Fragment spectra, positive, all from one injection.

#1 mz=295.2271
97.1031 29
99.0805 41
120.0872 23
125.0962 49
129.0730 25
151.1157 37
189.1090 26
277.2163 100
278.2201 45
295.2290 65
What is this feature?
Precursor loses H2O to 277.2163. Low-mass fragments fit 125.0962 C8H13O+, 99.0805 C6H11O+. No confident formula. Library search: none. Observed at 177 s.

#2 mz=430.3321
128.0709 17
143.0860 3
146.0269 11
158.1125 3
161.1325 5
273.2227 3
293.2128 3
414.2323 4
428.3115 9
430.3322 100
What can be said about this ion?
Ion formula C27H44NO3+; adduct and structure open. Observed at 177 s.

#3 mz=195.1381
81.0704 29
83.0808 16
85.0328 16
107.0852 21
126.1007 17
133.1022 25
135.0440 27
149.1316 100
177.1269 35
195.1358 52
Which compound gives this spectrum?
Precursor loses H2O to 177.1269. Low-mass fragments fit 107.0852 C8H11+, 81.0704 C6H9+. No confident formula. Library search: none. Observed at 177 s.

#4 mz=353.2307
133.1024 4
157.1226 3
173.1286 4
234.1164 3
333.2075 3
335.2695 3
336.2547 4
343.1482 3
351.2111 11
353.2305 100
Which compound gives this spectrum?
Ion formula probably C20H33O5+. This spectrum alone may not be enough to confirm it. Observed at 177 s.

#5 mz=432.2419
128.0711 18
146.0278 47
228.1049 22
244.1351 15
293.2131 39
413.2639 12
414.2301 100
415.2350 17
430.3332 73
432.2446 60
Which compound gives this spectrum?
Low-mass fragments fit 128.0711 C6H10NO2+. No confident formula. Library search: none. Observed at 180 s.

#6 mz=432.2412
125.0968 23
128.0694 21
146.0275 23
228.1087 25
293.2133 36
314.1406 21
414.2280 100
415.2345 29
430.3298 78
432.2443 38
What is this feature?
Low-mass fragments fit 125.0968 C8H13O+. No confident formula. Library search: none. Observed at 180 s.

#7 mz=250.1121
83.0845 4
134.0444 13
135.0506 7
140.0284 6 C5H6N3S+
149.9988 5
167.0246 5
182.0499 100 C6H8N5S+ (loss of C5H8)
194.0469 9
232.1524 5
250.1115 82 precursor
What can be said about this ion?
C11H16N5S+; most likely C11H15N5S as [M+H]+. No structure assigned. Likely class: Imidazopyrimidines. This scan alone may not settle the call. (p = 0.91). Observed at 182 s.
Ranked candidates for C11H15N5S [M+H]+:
N-(3-methylbut-2-enyl)-2-methylsulfanyl-7H-purin-6-amine, CSc1nc(NCC=C(C)C)c2[nH]cnc2n1 (31%)
other (69%)

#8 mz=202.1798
86.0610 1
156.1726 4
174.1852 44 C10H24NO+ (loss of CO)
175.1864 2
184.1219 1
184.1678 12
202.1792 100 precursor
Identity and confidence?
C11H24NO2+; most likely C11H23NO2 as [M+H]+. No structure assigned. This scan alone may not settle the call. (p = 0.88). Observed at 183 s.

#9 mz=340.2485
82.0653 12 C5H8N+
128.0704 100 C6H10NO2+
129.0739 8
147.0433 2
177.0567 3
338.2310 2
340.2504 17 precursor
Identity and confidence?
Ion formula probably C19H34NO4+. (p = 0.68). Observed at 185 s.

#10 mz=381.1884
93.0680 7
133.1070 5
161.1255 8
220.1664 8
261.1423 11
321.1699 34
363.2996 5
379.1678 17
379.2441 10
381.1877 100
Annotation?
Ion formula probably C18H30NaO7+. Observed at 185 s.

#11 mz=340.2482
81.0682 2
82.0645 12 C5H8N+
128.0703 100 C6H10NO2+
129.0731 5
147.0409 3
177.0537 3
338.2291 6
340.2486 18 precursor
Best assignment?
C19H34NO4+; most likely C19H33NO4 as [M+H]+. No structure assigned. This scan alone may not settle the call. (p = 0.72). Observed at 186 s.

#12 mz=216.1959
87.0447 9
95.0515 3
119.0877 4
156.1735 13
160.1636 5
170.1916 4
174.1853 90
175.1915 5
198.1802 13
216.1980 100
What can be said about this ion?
Precursor loses C2H2O to 174.1853. Low-mass fragments fit 174.1853 C10H24NO+, 87.0447 C4H7O2+. Ranked ion formulas (unconfirmed): C12H26NO2+ (36% of fragment height). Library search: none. Observed at 186 s.

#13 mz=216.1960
87.0448 8 C4H7O2+
119.0850 2
156.1751 18 C10H22N+ (loss of C2H4O2)
160.0885 2
174.1849 84 C10H24NO+ (loss of C2H2O)
175.1945 3
192.1125 2
198.0913 2
198.1806 7
216.1958 100 precursor
Identity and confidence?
Ion formula probably C12H26NO2+. This scan alone may not settle the call. (p = 0.77). Observed at 187 s.

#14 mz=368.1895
86.0067 13 C3H4NS+
105.0708 9 C8H9+
116.0725 9
132.0114 32 C4H6NO2S+
145.0295 9 C9H5O2+
177.0543 31 C10H9O3+
308.1657 18
309.1682 12
322.1834 14 C18H28NO2S+ (loss of CH2O2)
368.1900 100 precursor
Identity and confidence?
C19H30NO4S+; most likely C19H29NO4S as [M+H]+. No structure assigned. (p = 0.87). Observed at 187 s.

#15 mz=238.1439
120.0694 2
134.1025 3
136.1112 11 C9H14N+
137.0954 4 C9H13O+
148.0758 6 C9H10NO+ (loss of C4H10O2)
149.0863 2
162.0909 4 C10H12NO+ (loss of C3H8O2)
178.1229 69 C11H16NO+ (loss of C2H4O2)
179.1247 9
238.1440 100 precursor
What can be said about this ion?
C13H20NO3+; most likely C13H19NO3 as [M+H]+. No structure assigned. This scan alone may not settle the call. (p = 0.83). Observed at 187 s.

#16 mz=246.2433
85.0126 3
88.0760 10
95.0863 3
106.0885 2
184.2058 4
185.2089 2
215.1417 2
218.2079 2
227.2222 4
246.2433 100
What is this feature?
Ion formula probably C14H32NO2+. Observed at 188 s.

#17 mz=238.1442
109.0651 8 C7H9O+
119.0846 5
136.1121 14 C9H14N+
148.0766 8 C9H10NO+ (loss of C4H10O2)
149.0818 3
178.1230 52 C11H16NO+ (loss of C2H4O2)
179.1235 7
180.1001 2
220.2040 3
238.1435 100 precursor
Which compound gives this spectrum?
C13H20NO3+; most likely C13H19NO3 as [M+H]+. No structure assigned. This scan alone may not settle the call. (p = 0.82). Observed at 188 s.

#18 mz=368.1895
86.0063 12 C3H4NS+
93.0699 11 C7H9+
132.0111 29 C4H6NO2S+
145.0264 9
177.0559 21
192.0303 9
262.1630 10 C16H24NS+
308.1682 31 C17H26NO2S+ (loss of C2H4O2)
322.1845 31 C18H28NO2S+ (loss of CH2O2)
368.1885 100 precursor
Annotation?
C19H30NO4S+; most likely C19H29NO4S as [M+H]+. No structure assigned. (p = 0.85). Observed at 188 s.

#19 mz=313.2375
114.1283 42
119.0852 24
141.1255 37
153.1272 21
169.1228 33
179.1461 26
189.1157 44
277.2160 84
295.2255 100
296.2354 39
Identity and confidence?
Ion formula C18H33O4+; adduct and structure open. Observed at 189 s.

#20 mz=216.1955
95.0838 8
137.1329 14 C10H17+ (loss of C2H9NO2)
141.0012 13
143.0026 9
156.1732 32
161.1286 11
174.1859 81 C10H24NO+ (loss of C2H2O)
175.1951 11
200.0917 11
216.1952 100 precursor
Which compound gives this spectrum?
C12H26NO2+; most likely C12H25NO2 as [M+H]+. No structure assigned. Likely class: Carboxylic acids and derivatives. This scan alone may not settle the call. (p = 0.93). Observed at 189 s.
Ranked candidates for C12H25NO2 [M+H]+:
CCCCCCCCN(CCO)C(C)=O (in silico) (18%)
other (82%)

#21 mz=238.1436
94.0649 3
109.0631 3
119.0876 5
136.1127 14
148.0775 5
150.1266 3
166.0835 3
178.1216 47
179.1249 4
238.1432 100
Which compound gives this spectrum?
Ion formula C13H20NO3+; adduct and structure open. This scan alone may not settle the call. Observed at 190 s.

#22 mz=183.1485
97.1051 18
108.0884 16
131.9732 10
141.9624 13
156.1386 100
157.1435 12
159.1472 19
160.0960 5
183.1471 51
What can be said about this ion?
Precursor loses HCN to 156.1386. Low-mass fragments fit 156.1386 C9H18NO+. No confident formula. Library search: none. Observed at 190 s.

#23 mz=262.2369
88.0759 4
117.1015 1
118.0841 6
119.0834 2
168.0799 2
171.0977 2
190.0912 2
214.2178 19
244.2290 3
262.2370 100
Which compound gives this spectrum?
Ion formula probably C14H32NO3+. Observed at 190 s.

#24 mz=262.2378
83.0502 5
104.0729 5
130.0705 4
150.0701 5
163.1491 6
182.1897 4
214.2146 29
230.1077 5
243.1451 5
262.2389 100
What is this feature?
Ion formula probably C14H32NO3+. This scan alone may not settle the call. Observed at 192 s.

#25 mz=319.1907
165.0921 100 C10H13O2+
177.0889 10
189.0918 10 C12H13O2+
203.1064 37 C13H15O2+
273.1825 9
283.1684 39 C19H23O2+ (loss of 2 H2O)
284.1747 13
301.1790 55 C19H25O3+ (loss of H2O)
302.1824 12
319.1911 29 precursor
Best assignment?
Ion formula C19H27O4+; adduct and structure open. This scan alone may not settle the call. (p = 0.95). Observed at 193 s.

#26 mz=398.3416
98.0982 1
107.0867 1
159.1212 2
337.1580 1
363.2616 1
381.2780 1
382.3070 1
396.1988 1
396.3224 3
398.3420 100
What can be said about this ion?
Ion formula probably C27H44NO+. Observed at 194 s.

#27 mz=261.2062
81.0706 34 C6H9+
83.0870 16
95.0853 55 C7H11+
98.1021 13
109.1016 43 C8H13+
165.1655 30
183.1736 100 C12H23O+ (loss of C2H6O3)
189.1608 10
207.1793 16
214.2143 17
Annotation?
Ion formula probably C14H29O4+. This scan alone may not settle the call. (p = 0.81). Observed at 195 s.
Ranked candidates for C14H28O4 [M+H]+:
Ipurolic acid, CCCC(O)CCCCCCCC(O)CC(=O)O (5%)
7,11-dihydroxytetradecanoic acid, CCCC(O)CCCC(O)CCCCCC(=O)O (4%)
3,14-dihydroxymyristic acid, O=C(O)CC(O)CCCCCCCCCCCO (4%)
other (87%)

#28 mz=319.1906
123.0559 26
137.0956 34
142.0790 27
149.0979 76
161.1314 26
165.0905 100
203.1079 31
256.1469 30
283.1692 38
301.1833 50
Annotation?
Ion formula C19H27O4+; adduct and structure open. Observed at 195 s.

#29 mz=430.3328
112.0749 12 C6H10NO+
140.1067 5 C8H14NO+
159.1164 5 C12H15+
161.1302 6
162.1341 5
412.2527 5
412.3199 100 C27H42NO2+ (loss of H2O)
413.3236 21
414.3336 10
430.3287 9 precursor
Annotation?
Ion formula C27H44NO3+; adduct and structure open. This scan alone may not settle the call. (p = 0.91). Observed at 195 s.

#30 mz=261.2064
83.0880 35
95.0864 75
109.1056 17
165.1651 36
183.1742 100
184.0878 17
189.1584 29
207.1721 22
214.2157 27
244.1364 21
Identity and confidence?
Ion formula probably C14H29O4+. Observed at 196 s.

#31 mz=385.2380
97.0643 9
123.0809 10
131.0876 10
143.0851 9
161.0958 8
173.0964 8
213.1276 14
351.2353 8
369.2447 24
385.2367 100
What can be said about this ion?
Ion formula probably C24H33O4+. Observed at 197 s.

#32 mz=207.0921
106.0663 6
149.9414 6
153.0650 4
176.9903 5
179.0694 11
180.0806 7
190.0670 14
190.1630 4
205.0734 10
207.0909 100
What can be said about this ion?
Ion formula probably C14H11N2+. This scan alone may not settle the call. Observed at 197 s.

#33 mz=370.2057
86.0063 12 C3H4NS+
95.0854 6 C7H11+
128.0712 12 C6H10NO2+
132.0110 24 C4H6NO2S+
192.0336 9 C6H10NO4S+
264.1773 9 C16H26NS+
310.1868 22
324.1990 21 C18H30NO2S+ (loss of CH2O2)
368.2778 6
370.2039 100 precursor
Which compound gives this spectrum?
C19H32NO4S+; most likely C19H31NO4S as [M+H]+. No structure assigned. Likely class: Carboxylic acids and derivatives. This scan alone may not settle the call. (p = 0.82). Observed at 198 s.

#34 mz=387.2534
97.0652 11 C6H9O+
109.0650 13 C7H9O+
145.1036 8
323.2372 60 C23H31O+ (loss of CH2O2 + H2O)
333.2240 8
351.2324 32 C24H31O2+ (loss of 2 H2O)
369.2425 100 C24H33O3+ (loss of H2O)
370.2484 16
385.2362 25
387.2532 45 precursor
Annotation?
Tentatively 3,12-Dioxochol-4-en-24-oic Acid, CC(CCC(=O)O)C1CCC2C3CCC4=CC(=O)CCC4(C)C3CC(=O)C12C or a related isomer (C24H34O4, [M+H]+). Likely class: Steroids and steroid derivatives. (p = 0.50). Observed at 199 s.
Ranked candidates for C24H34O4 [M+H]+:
3,12-Dioxochol-4-en-24-oic Acid, CC(CCC(=O)O)C1CCC2C3CCC4=CC(=O)CCC4(C)C3CC(=O)C12C (40%)
CC12CCC(=O)C=C1CCC1C2CCC2(C)C1C1CCC1C2(O)CCC(=O)O (3%)
other (57%)

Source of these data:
Sample origin: Homo sapiens
Acquired on: maXis
Preparation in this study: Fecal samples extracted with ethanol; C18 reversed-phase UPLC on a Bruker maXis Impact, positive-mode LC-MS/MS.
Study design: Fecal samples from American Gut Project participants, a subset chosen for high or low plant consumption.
Extract: ethanol
Method: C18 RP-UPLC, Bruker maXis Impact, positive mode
Material: feces
Study: AGP high/low plant consumption subset
Keywords: fecal, human
